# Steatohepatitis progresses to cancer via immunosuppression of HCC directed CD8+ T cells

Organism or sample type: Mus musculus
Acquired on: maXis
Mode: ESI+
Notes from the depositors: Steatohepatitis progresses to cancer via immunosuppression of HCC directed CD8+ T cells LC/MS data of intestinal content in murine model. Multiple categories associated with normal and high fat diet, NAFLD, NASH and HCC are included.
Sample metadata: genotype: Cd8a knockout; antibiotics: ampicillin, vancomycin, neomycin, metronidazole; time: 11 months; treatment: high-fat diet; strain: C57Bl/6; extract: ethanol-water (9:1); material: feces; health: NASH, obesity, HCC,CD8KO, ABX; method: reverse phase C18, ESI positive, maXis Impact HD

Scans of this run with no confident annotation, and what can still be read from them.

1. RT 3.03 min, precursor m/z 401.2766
86.0966;0.69 C5H12N+
136.0754;0.37 C8H10NO+
143.1175;0.69 C7H15N2O+
171.1127;0.44 C8H15N2O2+
229.1555;1.00 C11H21N2O3+
231.1702;0.88 C11H23N2O3+
270.1842;0.65 C18H24NO+
399.2210;0.31
399.2690;0.39
401.2743;0.45 C19H37N4O5+ precursor
Result: Ion C19H37N4O5+, likely [M+H]+ of C19H36N4O5; structure open.

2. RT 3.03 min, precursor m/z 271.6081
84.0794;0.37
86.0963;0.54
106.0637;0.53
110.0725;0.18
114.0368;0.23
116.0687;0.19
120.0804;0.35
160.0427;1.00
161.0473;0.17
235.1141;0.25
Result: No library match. Formula: undetermined.

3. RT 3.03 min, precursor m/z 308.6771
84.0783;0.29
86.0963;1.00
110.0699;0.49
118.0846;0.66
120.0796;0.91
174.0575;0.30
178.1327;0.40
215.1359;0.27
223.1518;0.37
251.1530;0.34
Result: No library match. Formula: undetermined. Small ions: 86.0963 C5H12N+. Often a marker: 86.0963 (leucine or isoleucine immonium); isomers are possible.

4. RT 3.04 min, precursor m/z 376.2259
86.0974;0.18 C5H12N+
116.0697;0.17 C5H10NO2+
120.0804;0.27 C8H10N+
172.1174;0.21
217.1370;0.64
229.1555;0.35 C11H21N2O3+
245.1327;0.83 C19H17+
245.1866;0.15 C12H25N2O3+
246.1357;0.15
376.2246;1.00 C20H30N3O4+ precursor
Result: Tentative composition C20H30N3O4+. This scan alone may not settle the call.
Structure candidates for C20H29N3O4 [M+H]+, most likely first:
  Ile-Phe-Pro, CCC(C)C(N)C(=O)NC(Cc1ccccc1)C(=O)N1CCCC1C(=O)O (9%)
  Leu-Phe-Pro, CC(C)CC(N)C(=O)NC(Cc1ccccc1)C(=O)N1CCCC1C(=O)O (9%)
  Phe-Leu-Pro, CC(C)CC(NC(=O)C(N)Cc1ccccc1)C(=O)N1CCCC1C(=O)O (6%)
  Phe-Ile-Pro, CCC(C)C(NC(=O)C(N)Cc1ccccc1)C(=O)N1CCCC1C(=O)O (5%)
  Phe-Pro-Ile, CCC(C)C(NC(=O)C1CCCN1C(=O)C(N)Cc1ccccc1)C(=O)O (5%)
  none of these (66%)

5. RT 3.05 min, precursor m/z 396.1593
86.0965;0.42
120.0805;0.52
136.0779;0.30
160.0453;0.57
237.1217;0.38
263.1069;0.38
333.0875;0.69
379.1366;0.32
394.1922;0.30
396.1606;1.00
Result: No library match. Formula: undetermined. Small ions: 86.0965 C5H12N+. Often a marker: 86.0965 (leucine or isoleucine immonium); isomers are possible.

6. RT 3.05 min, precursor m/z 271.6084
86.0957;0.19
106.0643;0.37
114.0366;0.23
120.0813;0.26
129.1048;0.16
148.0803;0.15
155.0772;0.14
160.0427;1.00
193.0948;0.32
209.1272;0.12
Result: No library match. Formula: undetermined.

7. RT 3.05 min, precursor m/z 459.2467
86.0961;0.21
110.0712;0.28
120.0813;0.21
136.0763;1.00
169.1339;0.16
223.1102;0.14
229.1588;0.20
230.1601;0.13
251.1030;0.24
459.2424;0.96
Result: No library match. Formula: undetermined. Small ions: 120.0813 C8H10N+, 86.0961 C5H12N+. Often a marker: 120.0813 (phenylalanine immonium), 86.0961 (leucine or isoleucine immonium); isomers are possible.

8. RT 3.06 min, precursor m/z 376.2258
86.0960;0.24 C5H12N+
116.0700;0.14 C5H10NO2+
120.0816;0.21 C8H10N+
172.1162;0.19
217.1372;0.79
229.1552;0.35 C11H21N2O3+
245.1319;0.91 C19H17+
245.1877;0.17
246.1335;0.12
376.2251;1.00 C20H30N3O4+ precursor
Result: Ion C20H30N3O4+, likely [M+H]+ of C20H29N3O4; structure open. This scan alone may not settle the call.
Structure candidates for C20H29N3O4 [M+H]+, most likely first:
  Ile-Phe-Pro, CCC(C)C(N)C(=O)NC(Cc1ccccc1)C(=O)N1CCCC1C(=O)O (10%)
  Leu-Phe-Pro, CC(C)CC(N)C(=O)NC(Cc1ccccc1)C(=O)N1CCCC1C(=O)O (10%)
  Phe-Leu-Pro, CC(C)CC(NC(=O)C(N)Cc1ccccc1)C(=O)N1CCCC1C(=O)O (7%)
  Phe-Ile-Pro, CCC(C)C(NC(=O)C(N)Cc1ccccc1)C(=O)N1CCCC1C(=O)O (6%)
  Phe-Pro-Ile, CCC(C)C(NC(=O)C1CCCN1C(=O)C(N)Cc1ccccc1)C(=O)O (5%)
  none of these (62%)

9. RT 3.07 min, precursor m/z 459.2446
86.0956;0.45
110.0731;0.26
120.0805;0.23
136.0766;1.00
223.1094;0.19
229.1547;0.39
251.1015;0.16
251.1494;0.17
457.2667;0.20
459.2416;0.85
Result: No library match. Formula: undetermined. Small ions: 86.0956 C5H12N+. Often a marker: 86.0956 (leucine or isoleucine immonium); isomers are possible.

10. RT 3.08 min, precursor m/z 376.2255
86.0968;0.14 C5H12N+
104.0540;0.11
116.0708;0.11 C5H10NO2+
120.0810;0.20 C8H10N+
172.1161;0.22
217.1380;0.65
229.1550;0.23 C11H21N2O3+
245.1325;0.91 C19H17+
246.1358;0.10
376.2242;1.00 C20H30N3O4+ precursor
Result: Ion C20H30N3O4+, likely [M+H]+ of C20H29N3O4; structure open. This scan alone may not settle the call.
Structure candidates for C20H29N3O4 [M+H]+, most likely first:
  Ile-Phe-Pro, CCC(C)C(N)C(=O)NC(Cc1ccccc1)C(=O)N1CCCC1C(=O)O (10%)
  Leu-Phe-Pro, CC(C)CC(N)C(=O)NC(Cc1ccccc1)C(=O)N1CCCC1C(=O)O (10%)
  Phe-Leu-Pro, CC(C)CC(NC(=O)C(N)Cc1ccccc1)C(=O)N1CCCC1C(=O)O (7%)
  Phe-Ile-Pro, CCC(C)C(NC(=O)C(N)Cc1ccccc1)C(=O)N1CCCC1C(=O)O (6%)
  Phe-Pro-Ile, CCC(C)C(NC(=O)C1CCCN1C(=O)C(N)Cc1ccccc1)C(=O)O (5%)
  none of these (62%)

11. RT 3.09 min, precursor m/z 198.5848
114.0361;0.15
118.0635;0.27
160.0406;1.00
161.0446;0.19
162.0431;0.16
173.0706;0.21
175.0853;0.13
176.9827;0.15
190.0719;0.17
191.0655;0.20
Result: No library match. Formula: undetermined.

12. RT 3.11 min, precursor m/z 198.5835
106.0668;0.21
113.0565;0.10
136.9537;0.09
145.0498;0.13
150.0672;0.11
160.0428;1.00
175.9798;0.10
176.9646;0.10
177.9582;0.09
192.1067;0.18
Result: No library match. Formula: undetermined.

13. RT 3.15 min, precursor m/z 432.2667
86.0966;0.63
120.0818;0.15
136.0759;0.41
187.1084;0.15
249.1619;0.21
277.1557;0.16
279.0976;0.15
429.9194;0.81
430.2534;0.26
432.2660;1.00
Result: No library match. Formula: undetermined. Small ions: 86.0966 C5H12N+. Often a marker: 86.0966 (leucine or isoleucine immonium); isomers are possible.

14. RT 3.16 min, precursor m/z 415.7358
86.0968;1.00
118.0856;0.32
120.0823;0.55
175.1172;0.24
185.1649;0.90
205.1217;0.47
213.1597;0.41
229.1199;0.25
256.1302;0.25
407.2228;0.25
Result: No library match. Formula: undetermined. Small ions: 118.0856 C5H12NO2+, 86.0968 C5H12N+. Often a marker: 86.0968 (leucine or isoleucine immonium); isomers are possible.

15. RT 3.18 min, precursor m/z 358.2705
86.0958;1.00 C5H12N+
110.0704;0.14 C5H8N3+
114.0378;0.13
116.0705;0.41 C5H10NO2+
129.1014;0.21 C6H13N2O+
160.0437;0.88
199.1812;0.69 C11H23N2O+
227.1745;0.72 C12H23N2O2+
245.1848;0.28 C12H25N2O3+
358.2725;0.31 C18H36N3O4+ precursor
Result: Tentative composition C18H36N3O4+.
Structure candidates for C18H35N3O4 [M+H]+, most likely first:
  Leu-leu-leu, CC(C)CC(N)C(=O)NC(CC(C)C)C(=O)NC(CC(C)C)C(=O)O (20%)
  Ile-Ile-Ile, CCC(C)C(N)C(=O)NC(C(=O)NC(C(=O)O)C(C)CC)C(C)CC (6%)
  Leu-Ile-Ile, CCC(C)C(NC(=O)C(NC(=O)C(N)CC(C)C)C(C)CC)C(=O)O (4%)
  Leu-Leu-Ile, CCC(C)C(NC(=O)C(CC(C)C)NC(=O)C(N)CC(C)C)C(=O)O (4%)
  Leucyl-leucyl-norleucine, CCCCC(NC(=O)C(CC(C)C)NC(=O)C(N)CC(C)C)C(=O)O (3%)
  none of these (63%)

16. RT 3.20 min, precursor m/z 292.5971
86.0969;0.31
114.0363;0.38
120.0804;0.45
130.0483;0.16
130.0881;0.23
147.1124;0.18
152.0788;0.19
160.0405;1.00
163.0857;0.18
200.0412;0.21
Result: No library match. Formula: undetermined. Small ions: 86.0969 C5H12N+. Often a marker: 86.0969 (leucine or isoleucine immonium); isomers are possible.

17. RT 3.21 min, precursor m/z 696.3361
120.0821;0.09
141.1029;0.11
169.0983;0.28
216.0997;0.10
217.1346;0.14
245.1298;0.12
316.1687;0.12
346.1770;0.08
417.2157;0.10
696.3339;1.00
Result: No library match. Formula: undetermined.

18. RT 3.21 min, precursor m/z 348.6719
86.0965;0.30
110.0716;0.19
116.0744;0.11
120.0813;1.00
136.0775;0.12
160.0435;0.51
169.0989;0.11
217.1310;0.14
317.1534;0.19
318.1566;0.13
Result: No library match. Formula: undetermined. Small ions: 120.0813 C8H10N+, 86.0965 C5H12N+. Often a marker: 120.0813 (phenylalanine immonium), 86.0965 (leucine or isoleucine immonium); isomers are possible.

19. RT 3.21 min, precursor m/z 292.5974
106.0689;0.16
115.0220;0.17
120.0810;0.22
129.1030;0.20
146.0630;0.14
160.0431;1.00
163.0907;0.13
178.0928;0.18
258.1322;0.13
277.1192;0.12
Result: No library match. Formula: undetermined.

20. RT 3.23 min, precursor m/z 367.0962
86.0966;0.32 C5H12N+
105.0339;0.15 C7H5O+
114.0366;0.10 C5H8NS+
132.1022;0.08 C6H14NO2+
160.0432;1.00 C6H10NO2S+
191.0794;0.09
323.1052;0.24 C15H19N2O4S+
324.1265;0.08
349.0858;0.17 C16H17N2O5S+
367.0981;0.25 C16H19N2O6S+ precursor
Result: Ion C16H19N2O6S+, likely [M+H]+ of C16H18N2O6S; structure open. This scan alone may not settle the call.
Structure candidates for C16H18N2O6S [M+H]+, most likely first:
  CC1(C)SC(C(NC(=O)C(=O)c2ccccc2)C(=O)O)NC1C(=O)O (in silico) (14%)
  CC1(C)SC(C(=O)C(NC(=O)c2ccccc2)C(=O)O)NC1C(=O)O (in silico) (6%)
  none of these (80%)

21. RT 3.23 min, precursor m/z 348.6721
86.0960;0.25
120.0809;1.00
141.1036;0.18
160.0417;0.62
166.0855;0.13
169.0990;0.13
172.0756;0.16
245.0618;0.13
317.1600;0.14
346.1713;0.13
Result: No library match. Formula: undetermined. Small ions: 141.1036 C7H13N2O+, 86.0960 C5H12N+. Often a marker: 86.0960 (leucine or isoleucine immonium); isomers are possible.

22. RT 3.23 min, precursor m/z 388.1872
86.0977;0.77 C5H12N+
116.0715;1.00 C5H10NO2+
120.0824;0.48 C8H10N+
126.0575;0.58
132.0820;0.44 C9H10N+
159.0936;0.61
160.0423;0.37
245.1331;0.49 C19H17+
258.1245;0.58 C14H16N3O2+
273.1232;0.84 C15H17N2O3+
Result: Ion C20H26N3O5+, likely [M+H]+ of C20H25N3O5; structure open. This scan alone may not settle the call.
Structure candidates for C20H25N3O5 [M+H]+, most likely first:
  O=CN1CCCC1C(=O)NC(Cc1ccccc1)C(=O)N1CCCC1C(=O)O (in silico) (7%)
  O=CNC(Cc1ccccc1)C(=O)N1CCCC1C(=O)N1CCCC1C(=O)O (in silico) (6%)
  O=C1CCN(C(=O)NC(Cc2ccccc2)C(=O)N2CCCC2C(=O)O)CC1 (4%)
  none of these (83%)

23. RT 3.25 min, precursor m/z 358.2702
86.0966;0.99 C5H12N+
106.0633;0.22 C7H8N+
116.0703;0.33 C5H10NO2+
120.0811;0.19 C8H10N+
160.0426;0.33
199.1817;0.86 C11H23N2O+
227.1046;0.15
227.1754;1.00 C12H23N2O2+
245.1881;0.32
251.1510;0.11
Result: Ion C18H36N3O4+, likely [M+H]+ of C18H35N3O4; structure open.
Structure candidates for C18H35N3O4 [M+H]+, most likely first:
  Leu-leu-leu, CC(C)CC(N)C(=O)NC(CC(C)C)C(=O)NC(CC(C)C)C(=O)O (18%)
  Ile-Ile-Ile, CCC(C)C(N)C(=O)NC(C(=O)NC(C(=O)O)C(C)CC)C(C)CC (10%)
  Leu-Ile-Ile, CCC(C)C(NC(=O)C(NC(=O)C(N)CC(C)C)C(C)CC)C(=O)O (6%)
  Leu-Leu-Ile, CCC(C)C(NC(=O)C(CC(C)C)NC(=O)C(N)CC(C)C)C(=O)O (4%)
  Leu-Ile-Leu, CCC(C)C(NC(=O)C(N)CC(C)C)C(=O)NC(CC(C)C)C(=O)O (4%)
  none of these (58%)

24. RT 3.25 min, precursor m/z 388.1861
86.0964;0.95 C5H12N+
116.0697;0.64 C5H10NO2+
120.0812;0.94 C8H10N+
126.0559;0.70 C6H8NO2+
136.0777;0.56
159.0933;0.78 C10H11N2+
160.0415;1.00
245.1321;0.48 C19H17+
258.1216;0.49 C14H16N3O2+
388.1873;0.48 C20H26N3O5+ precursor
Result: Ion C20H26N3O5+, likely [M+H]+ of C20H25N3O5; structure open. This scan alone may not settle the call.
Structure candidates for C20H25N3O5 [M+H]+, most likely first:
  O=C1CCN(C(=O)NC(Cc2ccccc2)C(=O)N2CCCC2C(=O)O)CC1 (11%)
  none of these (89%)

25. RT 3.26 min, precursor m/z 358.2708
86.0969;0.62 C5H12N+
110.0700;0.15 C5H8N3+
116.0705;0.19 C5H10NO2+
120.0807;0.29 C8H10N+
132.1022;0.20 C6H14NO2+
160.0448;0.46
199.1829;0.48
227.1756;1.00 C12H23N2O2+
245.1897;0.15 C17H25O+
358.2720;0.32 C18H36N3O4+ precursor
Result: Ion C18H36N3O4+, likely [M+H]+ of C18H35N3O4; structure open. This scan alone may not settle the call.

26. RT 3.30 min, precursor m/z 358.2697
86.0964;0.91 C5H12N+
116.0712;0.17 C5H10NO2+
120.0807;0.26 C8H10N+
129.1039;0.25 C6H13N2O+
160.0437;0.40
199.1809;0.60 C11H23N2O+
227.1774;1.00
229.1569;0.26
245.1867;0.33 C12H25N2O3+
358.2740;0.48 C18H36N3O4+ precursor
Result: Tentative composition C18H36N3O4+.
Structure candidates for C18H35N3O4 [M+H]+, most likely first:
  Leu-leu-leu, CC(C)CC(N)C(=O)NC(CC(C)C)C(=O)NC(CC(C)C)C(=O)O (16%)
  Ile-Ile-Ile, CCC(C)C(N)C(=O)NC(C(=O)NC(C(=O)O)C(C)CC)C(C)CC (10%)
  Leu-Ile-Ile, CCC(C)C(NC(=O)C(NC(=O)C(N)CC(C)C)C(C)CC)C(=O)O (7%)
  Leu-Leu-Ile, CCC(C)C(NC(=O)C(CC(C)C)NC(=O)C(N)CC(C)C)C(=O)O (6%)
  Leu-Ile-Leu, CCC(C)C(NC(=O)C(N)CC(C)C)C(=O)NC(CC(C)C)C(=O)O (5%)
  none of these (56%)

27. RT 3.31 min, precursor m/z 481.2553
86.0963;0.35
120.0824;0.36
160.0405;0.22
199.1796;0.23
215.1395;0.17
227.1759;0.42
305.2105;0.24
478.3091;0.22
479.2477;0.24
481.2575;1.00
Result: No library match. Formula: undetermined. Small ions: 86.0963 C5H12N+. Often a marker: 86.0963 (leucine or isoleucine immonium); isomers are possible.

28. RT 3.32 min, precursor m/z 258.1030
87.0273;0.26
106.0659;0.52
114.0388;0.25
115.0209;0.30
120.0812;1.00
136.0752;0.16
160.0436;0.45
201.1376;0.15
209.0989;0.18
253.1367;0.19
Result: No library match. Formula: undetermined. Small ions: 120.0812 C8H10N+. Often a marker: 120.0812 (phenylalanine immonium); isomers are possible.

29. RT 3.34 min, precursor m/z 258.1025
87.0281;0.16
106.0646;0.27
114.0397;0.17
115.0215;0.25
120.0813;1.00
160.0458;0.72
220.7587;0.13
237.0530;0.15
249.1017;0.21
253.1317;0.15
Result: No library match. Formula: undetermined. Small ions: 120.0813 C8H10N+. Often a marker: 120.0813 (phenylalanine immonium); isomers are possible.

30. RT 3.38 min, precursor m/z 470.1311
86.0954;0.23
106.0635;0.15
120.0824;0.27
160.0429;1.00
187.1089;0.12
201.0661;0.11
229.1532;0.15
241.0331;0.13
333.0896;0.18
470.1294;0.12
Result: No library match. Formula: undetermined. Small ions: 86.0954 C5H12N+. Often a marker: 86.0954 (leucine or isoleucine immonium); isomers are possible.

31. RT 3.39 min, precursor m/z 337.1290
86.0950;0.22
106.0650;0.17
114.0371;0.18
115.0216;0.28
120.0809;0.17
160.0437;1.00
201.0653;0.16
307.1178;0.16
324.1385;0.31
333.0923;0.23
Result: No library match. Formula: undetermined. Losses from the precursor: CH2O to 307.1178. Small ions: 86.0950 C5H12N+. Often a marker: 86.0950 (leucine or isoleucine immonium); isomers are possible.

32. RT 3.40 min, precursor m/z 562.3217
86.0968;0.10 C5H12N+
120.0794;0.09 C8H10N+
173.1289;0.16 C8H17N2O2+
185.0936;0.07 C8H13N2O3+
217.1348;0.06 C13H17N2O+
245.1309;0.17
332.1618;0.15 C17H22N3O4+
415.2545;0.09
445.2358;0.08
562.3234;1.00 C28H44N5O7+ precursor
Result: Ion C28H44N5O7+, likely [M+H]+ of C28H43N5O7; structure open. Likely class: Polypeptides. This scan alone may not settle the call.

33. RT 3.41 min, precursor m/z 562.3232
86.0952;0.11 C5H12N+
120.0812;0.30 C8H10N+
136.0750;0.11 C8H10NO+
185.0926;0.12 C8H13N2O3+
201.1263;0.14 C14H17O+
217.1350;0.19 C13H17N2O+
245.1297;0.11
332.1616;0.24 C17H22N3O4+
415.2576;0.18
562.3223;1.00 C28H44N5O7+ precursor
Result: Ion C28H44N5O7+, likely [M+H]+ of C28H43N5O7; structure open. Likely class: Polypeptides. This scan alone may not settle the call.
Structure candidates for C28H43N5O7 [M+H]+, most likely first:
  CCC(C)C(NC(=O)C(CO)NC(=O)C1CCCN1C(=O)C(N)Cc1ccccc1)C(=O)NC(C(=O)O)C(C)C (in silico) (6%)
  CC(C)CC(NC(=O)C(CO)NC(=O)C1CCCN1C(=O)C(N)Cc1ccccc1)C(=O)NC(C(=O)O)C(C)C (in silico) (5%)
  none of these (89%)

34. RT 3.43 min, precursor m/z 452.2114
86.0964;0.22 C5H12N+
120.0813;0.25 C8H10N+
136.0765;0.25 C8H10NO+
170.0582;0.14 C11H8NO+
211.1158;0.14
249.1675;0.19
267.1745;1.00 C19H23O+
268.1781;0.20
313.1845;0.30 C17H29O3S+
434.2038;0.36 C23H32NO5S+
Result: Tentative composition C23H34NO6S+.
